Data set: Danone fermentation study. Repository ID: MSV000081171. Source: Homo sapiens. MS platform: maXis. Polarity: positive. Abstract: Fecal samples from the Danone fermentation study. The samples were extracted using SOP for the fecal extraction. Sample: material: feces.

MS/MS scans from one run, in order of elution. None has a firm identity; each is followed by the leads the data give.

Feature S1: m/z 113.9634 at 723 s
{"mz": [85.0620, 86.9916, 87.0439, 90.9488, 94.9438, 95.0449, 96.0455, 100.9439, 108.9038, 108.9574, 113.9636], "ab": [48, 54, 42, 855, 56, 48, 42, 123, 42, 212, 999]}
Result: Probably not a sample metabolite as such: iron adduct ion, FeC2H4NO+. A better scan would help confirm this. (p = 0.94)

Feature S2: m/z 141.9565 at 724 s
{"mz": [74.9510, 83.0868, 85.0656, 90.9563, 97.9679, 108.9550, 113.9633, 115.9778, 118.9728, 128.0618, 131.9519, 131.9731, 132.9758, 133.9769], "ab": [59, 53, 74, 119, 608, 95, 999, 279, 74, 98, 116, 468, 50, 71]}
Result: Likely inorganic or metal-containing ion. (p = 0.80)

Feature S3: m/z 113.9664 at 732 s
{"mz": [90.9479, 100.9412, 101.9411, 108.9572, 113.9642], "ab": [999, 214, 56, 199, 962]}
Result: Likely inorganic or metal-containing ion. A better scan would help confirm this. (p = 0.74)

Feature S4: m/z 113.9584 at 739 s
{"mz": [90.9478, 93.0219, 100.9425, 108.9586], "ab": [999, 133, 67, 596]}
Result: Likely inorganic or metal-containing ion. A better scan would help confirm this. (p = 0.72)

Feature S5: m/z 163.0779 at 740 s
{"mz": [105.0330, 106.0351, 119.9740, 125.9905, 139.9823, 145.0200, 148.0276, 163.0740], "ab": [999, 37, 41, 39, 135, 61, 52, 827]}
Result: Likely formula C10H10O2 ([M+H]+, ion C10H11O2+). (p = 0.75).
Candidates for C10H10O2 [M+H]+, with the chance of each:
- Allyl benzoate, C=CCOC(=O)c1ccccc1 (18%)
- Benzoylacetone, CC(=O)CC(=O)c1ccccc1 (11%)
- 1-(7-methoxycyclohepta-1,3,4,6-tetraen-1-yl)ethanone, COC1=CC=C=CC=C1C(C)=O (8%)
- 1-hexa-1,3,5-triynoxybutan-2-ol, C#CC#CC#COCC(O)CC (7%)
- cyclopropyl benzoate, O=C(OC1CC1)c1ccccc1 (5%)
- none of these (51%)
Assigned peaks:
- 105.0330: C7H5O+ (loss of C3H6O)
- 163.0740: C10H11O2+ (precursor)

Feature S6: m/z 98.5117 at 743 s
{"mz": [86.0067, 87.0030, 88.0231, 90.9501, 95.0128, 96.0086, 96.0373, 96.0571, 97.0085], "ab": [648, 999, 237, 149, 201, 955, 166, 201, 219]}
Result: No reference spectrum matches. Formula: undetermined.

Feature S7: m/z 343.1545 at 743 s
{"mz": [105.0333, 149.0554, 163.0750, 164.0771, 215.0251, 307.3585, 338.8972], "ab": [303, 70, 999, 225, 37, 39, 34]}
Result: Likely Di(propylene glycol) dibenzoate, CC(COCC(C)OC(=O)c1ccccc1)OC(=O)c1ccccc1 or a close isomer (C20H22O5, [M+H]+). Likely class: Benzene and substituted derivatives. A better scan would help confirm this. (p = 0.78).
Candidates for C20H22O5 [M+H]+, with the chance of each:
- Di(propylene glycol) dibenzoate, CC(COCC(C)OC(=O)c1ccccc1)OC(=O)c1ccccc1 (35%)
- 2-(2-benzoyloxypropoxy)propyl benzoate, CC(COC(=O)c1ccccc1)OCC(C)OC(=O)c1ccccc1 (8%)
- 3-(3-benzoyloxypropoxy)propyl benzoate, O=C(OCCCOCCCOC(=O)c1ccccc1)c1ccccc1 (7%)
- 2-(1-benzoyloxypropan-2-yloxy)propyl benzoate, CC(COC(=O)c1ccccc1)OC(C)COC(=O)c1ccccc1 (6%)
- none of these (44%)
Assigned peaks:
- 105.0333: C7H5O+
- 163.0750: C10H11O2+

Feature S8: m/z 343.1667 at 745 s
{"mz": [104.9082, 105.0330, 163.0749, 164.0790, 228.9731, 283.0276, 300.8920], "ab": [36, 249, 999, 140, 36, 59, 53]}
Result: Likely formula C19H22N2O4 ([M+H]+, ion C19H23N2O4+). A better scan would help confirm this. (p = 0.71).
Assigned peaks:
- 105.0330: C7H5O+
- 163.0749: C10H11O2+

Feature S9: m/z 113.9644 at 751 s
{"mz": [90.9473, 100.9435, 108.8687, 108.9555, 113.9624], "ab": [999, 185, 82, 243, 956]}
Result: Probably not a sample metabolite as such: iron adduct ion, FeC2H4NO+. (p = 0.96)

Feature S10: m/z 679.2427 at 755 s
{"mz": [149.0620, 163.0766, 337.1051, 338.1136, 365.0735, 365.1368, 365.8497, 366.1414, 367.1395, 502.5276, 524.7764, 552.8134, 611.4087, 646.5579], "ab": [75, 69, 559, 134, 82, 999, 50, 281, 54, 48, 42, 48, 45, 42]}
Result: Tentative composition C35H35N8O5S+. A better scan would help confirm this. (p = 0.73).
Candidates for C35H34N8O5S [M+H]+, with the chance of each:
- [C-]#[N+]C(=Cc1cc2c(s1)-c1ccc(N(C)CCOC(=O)NCc3ccc(COc4nc(N)nc5nc[nH]c45)cc3)cc1C2(C)C)C(=O)OC (19%)
- COC(=O)C(C#N)=Cc1cc2c(s1)-c1ccc(N(C)CCOC(=O)NCc3ccc(COc4nc(N)nc5nc[nH]c45)cc3)cc1C2(C)C (11%)
- none of these (70%)
Assigned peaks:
- 149.0620: C6H13O2S+

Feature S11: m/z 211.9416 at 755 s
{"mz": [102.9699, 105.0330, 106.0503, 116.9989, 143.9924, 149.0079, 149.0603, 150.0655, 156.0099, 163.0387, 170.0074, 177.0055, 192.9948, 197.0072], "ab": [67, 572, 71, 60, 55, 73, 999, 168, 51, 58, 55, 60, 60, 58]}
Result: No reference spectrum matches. Formula: undetermined.

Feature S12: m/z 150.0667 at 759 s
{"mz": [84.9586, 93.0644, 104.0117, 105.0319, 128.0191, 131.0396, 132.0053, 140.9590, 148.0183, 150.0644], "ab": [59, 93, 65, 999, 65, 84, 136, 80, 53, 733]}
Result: The ion is C7H8N3O+. A better scan would help confirm this. (p = 0.94).
Candidates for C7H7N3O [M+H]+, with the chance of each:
- N-diazenylbenzamide, N=NNC(=O)c1ccccc1 (15%)
- none of these (85%)
Assigned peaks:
- 105.0319: C5H3N3+•
- 150.0644: C7H8N3O+ (precursor)

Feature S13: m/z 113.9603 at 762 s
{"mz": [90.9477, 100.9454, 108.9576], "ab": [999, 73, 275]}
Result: Likely inorganic or metal-containing ion. A better scan would help confirm this. (p = 0.69)

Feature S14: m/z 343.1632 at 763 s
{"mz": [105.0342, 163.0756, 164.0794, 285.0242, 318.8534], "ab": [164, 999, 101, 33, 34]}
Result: Tentative composition C19H23N2O4+. A better scan would help confirm this. (p = 0.80).
Assigned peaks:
- 105.0342: C7H5O+
- 163.0756: C10H11O2+

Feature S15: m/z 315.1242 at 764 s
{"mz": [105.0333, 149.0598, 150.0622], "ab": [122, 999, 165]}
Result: Likely Diethylene glycol dibenzoate, O=C(OCCOCCOC(=O)c1ccccc1)c1ccccc1 or a close isomer (C18H18O5, [M+H]+). (p = 0.89).
Candidates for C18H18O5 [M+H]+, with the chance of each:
- Diethylene glycol dibenzoate, O=C(OCCOCCOC(=O)c1ccccc1)c1ccccc1 (42%)
- none of these (58%)
Assigned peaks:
- 105.0333: C7H5O+
- 149.0598: C9H9O2+

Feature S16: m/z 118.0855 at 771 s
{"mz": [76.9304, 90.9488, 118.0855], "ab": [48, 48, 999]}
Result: The ion is C5H12NO2+. A better scan would help confirm this.

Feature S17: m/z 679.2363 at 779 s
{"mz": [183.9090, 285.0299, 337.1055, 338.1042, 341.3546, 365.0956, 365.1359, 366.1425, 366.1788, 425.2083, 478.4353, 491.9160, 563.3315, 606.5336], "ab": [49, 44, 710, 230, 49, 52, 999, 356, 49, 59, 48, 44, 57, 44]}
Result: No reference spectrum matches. Formula candidates: C34H40NaO13+ 0.13.
